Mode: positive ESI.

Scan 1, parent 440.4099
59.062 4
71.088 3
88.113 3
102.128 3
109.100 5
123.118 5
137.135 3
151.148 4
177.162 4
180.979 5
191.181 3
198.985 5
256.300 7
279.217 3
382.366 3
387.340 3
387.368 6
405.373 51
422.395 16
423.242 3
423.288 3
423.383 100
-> Tentative formulas, best first: C27H54NO3+ (58% of fragment height). Under C27H54NO3+: assigned ions: 423.383 C27H51O3+, 405.373 C27H49O2+, 256.300 C17H38N+, 151.148 C11H19+, 109.100 C8H13+. Precursor loses NH3 to 423.383, H2O + NH3 to 405.373. tR 3.1 min.

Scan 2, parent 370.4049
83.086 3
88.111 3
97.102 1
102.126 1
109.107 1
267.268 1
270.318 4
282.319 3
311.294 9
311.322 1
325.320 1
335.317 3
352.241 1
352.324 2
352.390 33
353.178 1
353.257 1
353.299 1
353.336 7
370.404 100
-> Tentative composition C24H52NO+. A better scan would help confirm this. tR 3.1 min.

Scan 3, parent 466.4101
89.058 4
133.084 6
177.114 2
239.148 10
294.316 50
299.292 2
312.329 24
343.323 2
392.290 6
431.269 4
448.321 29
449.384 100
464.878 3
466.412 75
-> [M+NH4]+ of C25H52O6; a weak lead is CCCCCCCCCCCCCCCOCCOCCOCCOCCOCCO or something close to it. tR 3.1 min.

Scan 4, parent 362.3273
57.072 3
71.087 3
85.102 2
95.086 3
109.101 2
123.117 2
253.253 26 C17H33O+ (C3H11NO3 lost)
271.264 6 C17H35O2+ (C3H9NO2 lost)
327.290 100 C20H39O3+ (H2O + NH3 lost)
345.300 58 C20H41O4+ (NH3 lost)
362.327 17 C20H44NO4+ (precursor)
-> Likely the lipid MG 17:0 (C20H40O4, [M+NH4]+). tR 3.1 min.

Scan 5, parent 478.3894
88.113 41 C5H14N+
131.073 1
133.978 1
155.151 5
167.987 3
168.001 1
200.095 2
200.125 2
309.207 2 C18H29O4+ (C11H23N lost)
310.275 2 C19H36NO2+ (C10H16O2 lost)
418.369 2 C27H48NO2+ (C2H4O2 lost)
419.313 15 C26H43O4+ (C3H9N lost)
419.339 3
442.217 2
443.341 3
443.366 2
460.227 9
460.294 3
461.258 3
461.282 1
461.331 6
478.388 100 C29H52NO4+ (precursor)
-> Tentative composition C29H52NO4+. tR 3.1 min.

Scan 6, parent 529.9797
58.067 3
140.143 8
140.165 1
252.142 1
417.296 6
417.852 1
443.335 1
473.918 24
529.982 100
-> Precursor loses C4H8 to 473.918. By mass alone: 140.143 C9H18N+. tR 3.2 min.

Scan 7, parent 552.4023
59.063 1
125.001 1
184.073 25 C5H15NO4P+
256.301 1
257.304 1
279.159 1
297.282 2
314.351 1
367.282 3
369.347 1
371.092 1
411.340 1
414.968 1
459.032 1
476.220 2
494.239 5
514.136 1
534.394 2 C28H57NO6P+ (H2O lost)
534.414 1
552.405 100 C28H59NO7P+ (precursor)
-> Likely formula C28H58NO7P ([M+H]+, ion C28H59NO7P+). tR 3.2 min.

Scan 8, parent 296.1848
121.028 3
149.023 100 C8H5O3+ (C8H21NO lost)
205.085 20
279.159 19 C16H23O4+ (NH3 lost)
-> [M+NH4]+ of C16H22O4; a weak lead is Dibutyl phthalate, CCCCOC(=O)c1ccccc1C(=O)OCCCC or something close to it. tR 3.2 min.
Structure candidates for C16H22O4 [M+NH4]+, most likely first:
  Dibutyl phthalate, CCCCOC(=O)c1ccccc1C(=O)OCCCC: 53%
  Diisobutyl phthalate, CC(C)COC(=O)c1ccccc1C(=O)OCC(C)C: 3%
  none of these: 44%

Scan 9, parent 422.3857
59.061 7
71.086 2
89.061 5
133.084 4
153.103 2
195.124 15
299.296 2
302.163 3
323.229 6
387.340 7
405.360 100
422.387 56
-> Tentative composition C23H52NO5+. A better scan would help confirm this. tR 3.2 min.

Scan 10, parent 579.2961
184.076 2
301.140 100 C16H22NaO4+
579.296 23 C32H44NaO8+ (precursor)
-> Tentative composition C32H44NaO8+. A better scan would help confirm this. tR 3.2 min.

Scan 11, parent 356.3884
55.058 2
57.073 1
69.072 2
111.118 3 C8H15+
112.113 1 C7H14N+
125.132 2 C9H17+
139.148 1 C10H19+
151.146 3
268.270 3
282.315 2 C19H40N+ (C4H10O lost)
284.330 2 C19H42N+ (C4H8O lost)
296.325 1
300.321 3
303.313 2
321.275 1
321.313 2
338.377 30 C23H48N+ (H2O lost)
339.251 2
339.281 1
339.326 12
339.344 4
356.387 100 C23H50NO+ (precursor)
-> Tentative composition C23H50NO+. tR 3.2 min.
Structure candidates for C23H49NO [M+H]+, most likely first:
  18-(pentylamino)octadecan-7-ol, CCCCCCC(O)CCCCCCCCCCCNCCCCC: 20%
  1-(10-methylundecylamino)undecan-2-ol, CCCCCCCCCC(O)CNCCCCCCCCCC(C)C: 4%
  20-(propylamino)icosan-1-ol, CCCNCCCCCCCCCCCCCCCCCCCCO: 3%
  none of these: 73%

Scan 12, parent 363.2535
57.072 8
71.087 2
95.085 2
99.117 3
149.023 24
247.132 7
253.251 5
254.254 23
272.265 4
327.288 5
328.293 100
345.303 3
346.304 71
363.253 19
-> Tentative composition C22H35O4+. Much of the strong signal is not assigned to this ion. tR 3.2 min.

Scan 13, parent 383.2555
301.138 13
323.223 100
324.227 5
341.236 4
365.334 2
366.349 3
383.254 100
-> Tentative formulas, best first: C20H35N2O5+ (46% of fragment height). tR 3.2 min.

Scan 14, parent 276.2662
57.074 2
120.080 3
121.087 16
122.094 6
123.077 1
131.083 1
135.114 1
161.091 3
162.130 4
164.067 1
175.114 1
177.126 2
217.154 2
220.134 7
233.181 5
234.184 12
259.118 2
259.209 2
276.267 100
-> No annotation. tR 3.3 min.

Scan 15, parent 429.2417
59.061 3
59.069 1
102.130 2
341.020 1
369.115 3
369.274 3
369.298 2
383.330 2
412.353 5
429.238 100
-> Tentative composition C24H38KO4+. This ion alone may not settle the call. tR 3.3 min.

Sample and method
Sample origin: Mus musculus
Sample: strain: C57BL/6; material: dorsal root ganglia; time: 24 weeks of age; treatment: high-fat diet plus streptozotocin
Study: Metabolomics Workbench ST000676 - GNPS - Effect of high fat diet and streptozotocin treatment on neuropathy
